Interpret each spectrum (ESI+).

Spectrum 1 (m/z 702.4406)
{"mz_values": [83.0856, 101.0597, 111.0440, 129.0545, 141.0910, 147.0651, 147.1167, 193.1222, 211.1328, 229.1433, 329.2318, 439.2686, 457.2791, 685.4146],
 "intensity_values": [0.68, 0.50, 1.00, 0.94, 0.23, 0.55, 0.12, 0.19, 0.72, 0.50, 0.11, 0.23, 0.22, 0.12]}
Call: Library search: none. Tentative formulas, best first: C36H64NO12+ 0.38. Losses from the precursor: NH3 to 685.4146. Fragments with one fitting formula: 141.0910 C8H13O2+, 129.0545 C6H9O3+, 111.0440 C6H7O2+, 101.0597 C5H9O2+, 83.0856 C6H11+. Elutes at 427 s.

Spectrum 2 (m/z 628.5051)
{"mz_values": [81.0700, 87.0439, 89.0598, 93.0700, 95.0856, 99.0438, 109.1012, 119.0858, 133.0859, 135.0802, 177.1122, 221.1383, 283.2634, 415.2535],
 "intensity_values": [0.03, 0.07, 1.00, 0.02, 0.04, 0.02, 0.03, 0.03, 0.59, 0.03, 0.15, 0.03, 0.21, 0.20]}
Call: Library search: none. No confident formula. Fragments with one fitting formula: 133.0859 C6H13O3+, 89.0598 C4H9O2+, 87.0439 C4H7O2+. Often a marker: 133.0859 (polyethylene glycol unit), 89.0598 (polyethylene glycol unit); isomers are possible. Elutes at 428 s.

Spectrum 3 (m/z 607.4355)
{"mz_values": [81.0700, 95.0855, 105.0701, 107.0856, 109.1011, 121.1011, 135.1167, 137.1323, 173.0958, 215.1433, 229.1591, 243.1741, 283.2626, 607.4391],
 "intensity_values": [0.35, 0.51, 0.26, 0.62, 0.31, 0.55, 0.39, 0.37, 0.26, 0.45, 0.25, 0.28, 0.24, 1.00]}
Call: Composition C39H59O5+; not identified further. A better scan would help confirm this. Elutes at 429 s.

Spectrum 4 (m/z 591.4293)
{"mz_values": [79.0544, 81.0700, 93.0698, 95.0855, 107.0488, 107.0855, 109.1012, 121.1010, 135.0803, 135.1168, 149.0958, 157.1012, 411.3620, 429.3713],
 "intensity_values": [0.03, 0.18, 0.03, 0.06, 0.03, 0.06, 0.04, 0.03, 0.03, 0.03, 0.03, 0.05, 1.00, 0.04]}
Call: Ion C31H60NO9+, likely [M+NH4]+ of C31H56O9; structure open. What was isolated is the M+1 isotope of that ion. Elutes at 430 s.

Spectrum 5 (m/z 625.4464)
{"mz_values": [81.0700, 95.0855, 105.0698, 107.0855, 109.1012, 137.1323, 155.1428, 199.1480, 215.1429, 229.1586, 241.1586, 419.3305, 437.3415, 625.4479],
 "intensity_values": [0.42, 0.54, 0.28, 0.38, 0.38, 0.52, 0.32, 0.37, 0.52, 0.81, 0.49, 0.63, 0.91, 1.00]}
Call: Tentative composition C39H61O6+. A better scan would help confirm this. Elutes at 431 s.

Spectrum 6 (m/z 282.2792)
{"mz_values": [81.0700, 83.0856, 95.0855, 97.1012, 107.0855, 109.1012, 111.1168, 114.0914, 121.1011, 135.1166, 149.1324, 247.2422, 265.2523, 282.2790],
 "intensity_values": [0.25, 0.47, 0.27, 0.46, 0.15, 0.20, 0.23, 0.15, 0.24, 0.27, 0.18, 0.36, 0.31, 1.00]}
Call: Fragment formulas: 265.2523 C18H33O+, 247.2422 C18H31+, 97.1012 C7H13+, 83.0856 C6H11+. A weak lead: FA 18:1 amide, C18H35NO, [M+H]+. Elutes at 432 s.

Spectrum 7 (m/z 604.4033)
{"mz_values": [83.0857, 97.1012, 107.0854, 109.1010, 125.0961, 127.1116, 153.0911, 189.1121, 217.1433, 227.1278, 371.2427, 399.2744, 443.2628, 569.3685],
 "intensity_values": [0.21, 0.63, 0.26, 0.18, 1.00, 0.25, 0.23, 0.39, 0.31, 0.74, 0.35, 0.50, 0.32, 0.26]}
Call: Fragments: 227.1278 C12H19O4+, 97.1012 C7H13+. Ion C31H58NO10+, likely [M+NH4]+ of C31H54O10; structure open. Elutes at 432 s.

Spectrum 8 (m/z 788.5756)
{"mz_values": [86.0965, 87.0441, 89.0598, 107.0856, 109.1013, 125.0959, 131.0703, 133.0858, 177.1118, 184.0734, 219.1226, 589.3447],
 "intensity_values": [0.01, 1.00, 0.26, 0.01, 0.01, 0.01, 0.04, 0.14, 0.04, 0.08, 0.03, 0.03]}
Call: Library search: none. No confident formula. Fragments with one fitting formula: 133.0858 C6H13O3+, 89.0598 C4H9O2+, 87.0441 C4H7O2+. Often a marker: 89.0598 (polyethylene glycol unit); isomers are possible. Elutes at 433 s.

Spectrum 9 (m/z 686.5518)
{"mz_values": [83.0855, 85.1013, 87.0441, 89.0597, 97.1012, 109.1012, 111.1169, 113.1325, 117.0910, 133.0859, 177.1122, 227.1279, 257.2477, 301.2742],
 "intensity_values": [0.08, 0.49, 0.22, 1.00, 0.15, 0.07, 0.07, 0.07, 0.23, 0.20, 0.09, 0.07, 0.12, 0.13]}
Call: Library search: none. No confident formula. Fragments with one fitting formula: 133.0859 C6H13O3+, 117.0910 C6H13O2+, 89.0597 C4H9O2+, 87.0441 C4H7O2+, 85.1013 C6H13+. Often a marker: 133.0859 (polyethylene glycol unit), 89.0597 (polyethylene glycol unit); isomers are possible. Elutes at 434 s.

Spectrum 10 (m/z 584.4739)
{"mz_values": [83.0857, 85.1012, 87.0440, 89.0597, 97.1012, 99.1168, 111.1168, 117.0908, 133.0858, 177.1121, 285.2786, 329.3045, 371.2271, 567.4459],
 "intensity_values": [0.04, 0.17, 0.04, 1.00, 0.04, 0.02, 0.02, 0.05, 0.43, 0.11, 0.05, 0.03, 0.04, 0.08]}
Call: Assigned ions: 133.0858 C6H13O3+, 89.0597 C4H9O2+. Tentatively CCCCCCCCCCCCCCOCCOCCOCCOCCOCCOCCOCCOCCO or a related isomer (C30H62O9, [M+NH4]+). Likely class: Organooxygen compounds. Elutes at 434 s.
Possible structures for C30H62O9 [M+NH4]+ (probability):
CCCCCCCCCCCCCCOCCOCCOCCOCCOCCOCCOCCOCCO: 0.65
something else: 0.35

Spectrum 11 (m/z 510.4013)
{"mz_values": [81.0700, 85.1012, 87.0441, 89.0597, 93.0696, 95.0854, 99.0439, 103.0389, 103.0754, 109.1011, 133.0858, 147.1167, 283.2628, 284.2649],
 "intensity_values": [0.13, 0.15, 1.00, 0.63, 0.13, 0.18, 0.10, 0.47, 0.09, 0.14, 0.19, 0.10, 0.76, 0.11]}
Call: Ion C26H56NO8+, likely [M+NH4]+ of C26H52O8; structure open. A better scan would help confirm this. Elutes at 434 s.
Possible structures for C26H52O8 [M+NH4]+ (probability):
CCCCCCCCCCCCCCOCCOCCOCCOCCOCCOCC(=O)O: 0.10
something else: 0.90

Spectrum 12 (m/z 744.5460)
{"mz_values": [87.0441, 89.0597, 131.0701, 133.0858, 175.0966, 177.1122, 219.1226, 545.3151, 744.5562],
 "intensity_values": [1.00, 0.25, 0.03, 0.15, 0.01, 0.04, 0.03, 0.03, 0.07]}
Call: Fragment formulas: 133.0858 C6H13O3+, 89.0597 C4H9O2+, 87.0441 C4H7O2+. Tentatively CCCCCCCCCCCCCOCCOCCOCCOCCOCCOCCOCCOCCOCCOCCOCCOC(C)=O or a related isomer (C37H74O13, [M+NH4]+). Elutes at 435 s.
Possible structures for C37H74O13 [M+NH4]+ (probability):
CCCCCCCCCCCCCOCCOCCOCCOCCOCCOCCOCCOCCOCCOCCOCCOC(C)=O: 0.57
something else: 0.43

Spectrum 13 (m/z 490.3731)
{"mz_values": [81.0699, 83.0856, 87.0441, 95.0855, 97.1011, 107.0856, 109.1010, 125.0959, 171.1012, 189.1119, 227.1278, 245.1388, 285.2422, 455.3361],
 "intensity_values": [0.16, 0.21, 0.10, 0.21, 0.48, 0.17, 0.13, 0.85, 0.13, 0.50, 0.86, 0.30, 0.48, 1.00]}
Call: Main product ions: 455.3361 C26H47O6+, 227.1278 C12H19O4+. Tentative composition C26H52NO7+. Elutes at 435 s.

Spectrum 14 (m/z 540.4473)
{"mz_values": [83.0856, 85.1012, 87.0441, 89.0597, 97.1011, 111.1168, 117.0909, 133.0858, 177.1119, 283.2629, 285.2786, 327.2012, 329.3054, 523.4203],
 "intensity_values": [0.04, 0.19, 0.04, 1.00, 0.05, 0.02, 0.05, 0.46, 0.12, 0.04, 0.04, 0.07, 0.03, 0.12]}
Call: Assigned ions: 523.4203 C28H59O8+, 327.2012 C14H31O8+, 85.1012 C6H13+. Tentatively CCCCCCCCCCCCCCOCCOCCOCCOCCOCCOCCOCCO or a related isomer (C28H58O8, [M+NH4]+). Likely class: Organooxygen compounds. Elutes at 435 s.
Possible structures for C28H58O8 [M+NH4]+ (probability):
CCCCCCCCCCCCCCOCCOCCOCCOCCOCCOCCOCCO: 0.52
something else: 0.48

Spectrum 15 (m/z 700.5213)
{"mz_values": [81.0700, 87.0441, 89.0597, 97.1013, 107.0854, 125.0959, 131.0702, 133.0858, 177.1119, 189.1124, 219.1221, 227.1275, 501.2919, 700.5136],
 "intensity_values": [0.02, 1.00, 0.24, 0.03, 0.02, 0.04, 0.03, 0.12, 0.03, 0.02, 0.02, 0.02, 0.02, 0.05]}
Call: Ion C35H74NO12+, likely [M+NH4]+ of C35H70O12; structure open. A better scan would help confirm this. Elutes at 437 s.

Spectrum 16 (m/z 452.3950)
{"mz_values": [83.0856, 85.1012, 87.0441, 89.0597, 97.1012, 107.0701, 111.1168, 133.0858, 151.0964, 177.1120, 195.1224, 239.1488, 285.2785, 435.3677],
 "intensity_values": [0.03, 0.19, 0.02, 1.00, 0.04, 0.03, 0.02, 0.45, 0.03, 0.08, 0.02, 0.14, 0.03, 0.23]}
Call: Main product ions: 435.3677 C24H51O6+, 239.1488 C10H23O6+, 85.1012 C6H13+. Tentatively CCCCCCCCCCCCCCOCCOCCOCCOCCOCCO or a related isomer (C24H50O6, [M+NH4]+). Likely class: Organooxygen compounds. Elutes at 438 s.
Possible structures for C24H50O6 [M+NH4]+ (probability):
CCCCCCCCCCCCCCOCCOCCOCCOCCOCCO: 0.54
something else: 0.46

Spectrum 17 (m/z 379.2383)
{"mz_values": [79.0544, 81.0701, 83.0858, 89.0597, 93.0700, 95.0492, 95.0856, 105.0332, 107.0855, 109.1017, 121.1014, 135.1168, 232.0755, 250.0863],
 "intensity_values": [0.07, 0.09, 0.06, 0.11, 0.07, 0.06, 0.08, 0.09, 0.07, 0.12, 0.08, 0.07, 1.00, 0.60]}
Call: Main product ions: 250.0863 C16H12NO2+, 109.1017 C8H13+, 105.0332 C7H5O+, 81.0701 C6H9+. [M+NH4]+ of C24H27NO2, probably Octocrylene, CCCCC(CC)COC(=O)C(C#N)=C(c1ccccc1)c1ccccc1. Elutes at 438 s.

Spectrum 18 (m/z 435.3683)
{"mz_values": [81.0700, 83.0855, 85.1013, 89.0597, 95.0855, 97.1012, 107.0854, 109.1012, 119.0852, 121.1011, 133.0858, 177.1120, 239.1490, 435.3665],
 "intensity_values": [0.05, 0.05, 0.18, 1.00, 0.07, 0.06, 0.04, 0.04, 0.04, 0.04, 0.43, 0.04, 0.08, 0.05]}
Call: Fragment formulas: 239.1490 C10H23O6+, 95.0855 C7H11+, 85.1013 C6H13+. Tentatively CCCCCCCCCCCCCCOCCOCCOCCOCCOCCO or a related isomer (C24H50O6, [M+H]+). Likely class: Organooxygen compounds. Elutes at 439 s.
Possible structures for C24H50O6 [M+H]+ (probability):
CCCCCCCCCCCCCCOCCOCCOCCOCCOCCO: 0.55
something else: 0.45

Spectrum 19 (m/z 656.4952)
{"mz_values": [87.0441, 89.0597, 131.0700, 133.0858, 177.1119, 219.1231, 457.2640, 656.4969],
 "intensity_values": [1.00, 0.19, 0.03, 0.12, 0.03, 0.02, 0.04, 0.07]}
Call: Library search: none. Tentative formulas, best first: C33H70NO11+ 0.31. Fragments with one fitting formula: 133.0858 C6H13O3+, 89.0597 C4H9O2+, 87.0441 C4H7O2+. Often a marker: 89.0597 (polyethylene glycol unit); isomers are possible. Elutes at 439 s.

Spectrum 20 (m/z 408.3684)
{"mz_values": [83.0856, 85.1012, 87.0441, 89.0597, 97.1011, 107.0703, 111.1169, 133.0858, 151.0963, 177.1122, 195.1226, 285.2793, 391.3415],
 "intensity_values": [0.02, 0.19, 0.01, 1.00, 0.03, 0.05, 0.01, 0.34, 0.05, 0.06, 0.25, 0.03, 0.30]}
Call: Fragments: 391.3415 C22H47O5+, 195.1226 C8H19O5+. Tentatively 2-[2-[2-(2-tetradecoxyethoxy)ethoxy]ethoxy]ethanol, CCCCCCCCCCCCCCOCCOCCOCCOCCO or a related isomer (C22H46O5, [M+NH4]+). Likely class: Organooxygen compounds. Elutes at 440 s.
Possible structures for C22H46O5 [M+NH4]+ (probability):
2-[2-[2-(2-tetradecoxyethoxy)ethoxy]ethoxy]ethanol, CCCCCCCCCCCCCCOCCOCCOCCOCCO: 0.69
something else: 0.31

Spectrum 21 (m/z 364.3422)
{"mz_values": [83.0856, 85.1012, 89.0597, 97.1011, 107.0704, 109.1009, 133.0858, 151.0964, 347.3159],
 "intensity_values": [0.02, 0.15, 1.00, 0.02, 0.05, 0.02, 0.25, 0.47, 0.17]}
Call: Assigned ions: 347.3159 C20H43O4+, 151.0964 C6H15O4+, 85.1012 C6H13+. Tentatively 2-[2-(2-tetradecoxyethoxy)ethoxy]ethanol, CCCCCCCCCCCCCCOCCOCCOCCO or a related isomer (C20H42O4, [M+NH4]+). Likely class: Organooxygen compounds. Elutes at 441 s.
Possible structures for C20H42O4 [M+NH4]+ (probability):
2-[2-(2-tetradecoxyethoxy)ethoxy]ethanol, CCCCCCCCCCCCCCOCCOCCOCCO: 0.61
something else: 0.39

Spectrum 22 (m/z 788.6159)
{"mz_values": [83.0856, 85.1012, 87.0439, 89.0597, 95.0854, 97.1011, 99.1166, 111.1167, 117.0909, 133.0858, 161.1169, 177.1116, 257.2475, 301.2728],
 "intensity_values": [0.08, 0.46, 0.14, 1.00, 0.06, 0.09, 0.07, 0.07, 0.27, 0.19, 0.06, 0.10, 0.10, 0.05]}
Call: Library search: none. No confident formula. Fragments with one fitting formula: 133.0858 C6H13O3+, 117.0909 C6H13O2+, 89.0597 C4H9O2+, 87.0439 C4H7O2+, 85.1012 C6H13+. Often a marker: 133.0858 (polyethylene glycol unit), 89.0597 (polyethylene glycol unit); isomers are possible. Elutes at 443 s.

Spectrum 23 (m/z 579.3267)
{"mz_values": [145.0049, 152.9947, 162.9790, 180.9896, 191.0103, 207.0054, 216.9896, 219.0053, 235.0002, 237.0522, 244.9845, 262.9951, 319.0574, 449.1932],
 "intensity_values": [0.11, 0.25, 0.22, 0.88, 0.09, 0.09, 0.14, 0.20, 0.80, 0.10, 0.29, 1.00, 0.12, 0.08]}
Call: Peaks explained: 262.9951 C8H8O8P+, 244.9845 C8H6O7P+, 235.0002 C7H8O7P+, 180.9896 C4H6O6P+, 162.9790 C4H4O5P+, 152.9947 C3H6O5P+. Tentative composition C28H52O10P+. Elutes at 445 s.

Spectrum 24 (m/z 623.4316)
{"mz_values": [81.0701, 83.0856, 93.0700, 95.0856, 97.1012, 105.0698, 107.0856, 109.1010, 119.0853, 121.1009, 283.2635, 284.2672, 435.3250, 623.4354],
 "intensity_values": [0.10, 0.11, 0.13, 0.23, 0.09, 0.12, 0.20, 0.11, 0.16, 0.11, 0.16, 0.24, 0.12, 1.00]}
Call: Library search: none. No confident formula. Fragments with one fitting formula: 119.0853 C9H11+, 107.0856 C8H11+, 105.0698 C8H9+, 95.0856 C7H11+, 93.0700 C7H9+. Elutes at 445 s.

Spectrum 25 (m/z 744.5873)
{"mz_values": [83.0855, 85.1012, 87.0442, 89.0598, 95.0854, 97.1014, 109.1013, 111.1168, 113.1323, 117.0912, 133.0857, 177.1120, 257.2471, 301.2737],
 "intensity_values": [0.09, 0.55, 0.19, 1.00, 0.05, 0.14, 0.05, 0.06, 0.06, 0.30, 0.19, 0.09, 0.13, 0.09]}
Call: Peaks explained: 117.0912 C6H13O2+, 89.0598 C4H9O2+, 87.0442 C4H7O2+, 85.1012 C6H13+. Tentatively CCCCCCCCCCCCCCCCOCCOCCOCCOCCOCCOCCOCCOCCOCCOCCOCCO or a related isomer (C38H78O12, [M+NH4]+). Likely class: Organooxygen compounds. Elutes at 446 s.

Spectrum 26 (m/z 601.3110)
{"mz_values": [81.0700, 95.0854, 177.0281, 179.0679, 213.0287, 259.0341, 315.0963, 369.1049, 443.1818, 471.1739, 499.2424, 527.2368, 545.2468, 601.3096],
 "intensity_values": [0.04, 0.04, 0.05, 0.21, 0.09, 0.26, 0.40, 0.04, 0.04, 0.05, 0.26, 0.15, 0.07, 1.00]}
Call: Ion C28H51NaO10P+, likely [M+Na]+ of C28H51O10P; structure open. A better scan would help confirm this. Elutes at 446 s.

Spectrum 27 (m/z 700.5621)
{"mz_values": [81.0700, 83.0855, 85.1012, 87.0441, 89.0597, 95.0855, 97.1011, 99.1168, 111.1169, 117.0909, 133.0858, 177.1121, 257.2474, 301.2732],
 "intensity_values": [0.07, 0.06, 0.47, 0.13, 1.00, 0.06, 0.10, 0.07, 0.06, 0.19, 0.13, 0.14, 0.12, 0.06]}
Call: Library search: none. No confident formula. Fragments with one fitting formula: 133.0858 C6H13O3+, 117.0909 C6H13O2+, 89.0597 C4H9O2+, 87.0441 C4H7O2+, 85.1012 C6H13+. Often a marker: 89.0597 (polyethylene glycol unit); isomers are possible. Elutes at 449 s.

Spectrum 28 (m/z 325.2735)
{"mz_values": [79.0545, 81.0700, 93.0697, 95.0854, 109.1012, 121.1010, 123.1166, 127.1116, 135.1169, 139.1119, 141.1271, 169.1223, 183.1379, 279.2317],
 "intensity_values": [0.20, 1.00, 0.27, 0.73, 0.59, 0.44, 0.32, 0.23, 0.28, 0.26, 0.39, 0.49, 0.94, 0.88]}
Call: Fragments: 279.2317 C18H31O2+, 183.1379 C11H19O2+, 95.0854 C7H11+, 81.0700 C6H9+. Ion C20H37O3+, likely [M+H]+ of C20H36O3; structure open. Likely class: Fatty Acyls. Elutes at 449 s.

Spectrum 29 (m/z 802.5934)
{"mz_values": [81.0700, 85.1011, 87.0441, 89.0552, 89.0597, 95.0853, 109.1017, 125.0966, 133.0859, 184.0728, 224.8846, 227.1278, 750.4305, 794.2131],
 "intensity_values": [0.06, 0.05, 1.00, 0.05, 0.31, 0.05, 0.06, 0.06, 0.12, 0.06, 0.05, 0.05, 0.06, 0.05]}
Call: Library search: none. No confident formula. Fragments with one fitting formula: 133.0859 C6H13O3+, 109.1017 C8H13+, 89.0597 C4H9O2+, 87.0441 C4H7O2+, 81.0700 C6H9+. Often a marker: 89.0597 (polyethylene glycol unit); isomers are possible. Elutes at 451 s.

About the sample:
Organism listed for the study: Homo sapiens
Acquired on: Q Exactive
Material: surface swab
Extract: ethanol
Setting: house
Study: Homechem LCMS data
Tags: human habitat, house, surfaces, kitchen, bathroom, living room
